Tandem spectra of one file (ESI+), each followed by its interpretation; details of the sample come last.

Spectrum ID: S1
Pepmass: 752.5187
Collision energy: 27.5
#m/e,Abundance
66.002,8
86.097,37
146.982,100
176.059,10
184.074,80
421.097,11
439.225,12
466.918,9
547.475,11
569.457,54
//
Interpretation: Likely formula C40H76NO8P ([M+Na]+, ion C40H76NNaO8P+). Likely class: Glycerophospholipids. tR 7.3 min.
Peak formulas, by exact mass: m/z 86.097 C5H12N+ | m/z 146.982 C2H5NaO4P+ | m/z 439.225 C21H37NaO6P+

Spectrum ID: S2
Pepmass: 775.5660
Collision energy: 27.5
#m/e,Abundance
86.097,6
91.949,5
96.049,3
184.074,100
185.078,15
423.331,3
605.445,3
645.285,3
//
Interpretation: Likely formula C42H80NO9P ([M+H]+, ion C42H81NO9P+). Likely class: Glycerophospholipids. The selected precursor is its M+1 isotope peak. tR 7.5 min.

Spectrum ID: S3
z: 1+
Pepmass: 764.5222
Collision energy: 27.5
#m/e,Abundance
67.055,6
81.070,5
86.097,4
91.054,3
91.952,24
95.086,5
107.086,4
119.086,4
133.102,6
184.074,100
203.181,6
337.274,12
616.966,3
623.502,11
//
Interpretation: Tentative composition C43H75NO8P+. Likely class: Glycerophospholipids. tR 8.1 min.
Peak formulas, by exact mass: m/z 67.055 C5H7+ | m/z 81.070 C6H9+ | m/z 95.086 C7H11+ | m/z 107.086 C8H11+ | m/z 133.102 C10H13+ | m/z 184.074 C5H15NO4P+ | m/z 203.181 C15H23+ | m/z 337.274 C21H37O3+

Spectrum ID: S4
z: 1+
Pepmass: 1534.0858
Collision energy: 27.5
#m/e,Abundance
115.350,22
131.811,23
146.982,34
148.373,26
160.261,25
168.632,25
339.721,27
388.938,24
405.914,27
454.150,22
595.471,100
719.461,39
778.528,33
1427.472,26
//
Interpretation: Tentative composition C84H156N2NaO16P2+. Another ion of the same compound would help confirm this. Some main peaks are unassigned, so the spectrum may be mixed. tR 8.3 min.

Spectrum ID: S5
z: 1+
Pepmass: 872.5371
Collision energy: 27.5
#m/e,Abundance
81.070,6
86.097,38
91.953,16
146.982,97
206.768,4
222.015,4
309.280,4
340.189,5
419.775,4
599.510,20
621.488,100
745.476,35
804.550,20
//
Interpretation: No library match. Formula: undetermined. By mass alone: 86.097 C5H12N+, 81.070 C6H9+. tR 8.3 min.

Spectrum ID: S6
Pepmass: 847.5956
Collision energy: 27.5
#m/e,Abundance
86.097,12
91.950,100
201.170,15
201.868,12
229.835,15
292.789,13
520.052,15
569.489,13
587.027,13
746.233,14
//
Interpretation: Tentative composition C48H84N2O8P+. Another ion of the same compound would help confirm this. Some main peaks are unassigned, so the spectrum may be mixed. tR 8.5 min.

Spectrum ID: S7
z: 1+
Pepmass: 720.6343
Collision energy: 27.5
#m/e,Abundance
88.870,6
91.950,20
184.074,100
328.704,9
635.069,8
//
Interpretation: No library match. Formula candidates: C45H83N3NaO2+ (score 0.17, explains 44%). tR 8.8 min.

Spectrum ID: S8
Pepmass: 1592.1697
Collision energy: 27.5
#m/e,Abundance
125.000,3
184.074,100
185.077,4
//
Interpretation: Tentative composition C90H165N2O16P2+. tR 9.1 min.
Peak formulas, by exact mass: m/z 184.074 C5H15NO4P+

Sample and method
Mass spectrometer: Thermo Q Exactive Orbitrap
Run type: pooled QC
This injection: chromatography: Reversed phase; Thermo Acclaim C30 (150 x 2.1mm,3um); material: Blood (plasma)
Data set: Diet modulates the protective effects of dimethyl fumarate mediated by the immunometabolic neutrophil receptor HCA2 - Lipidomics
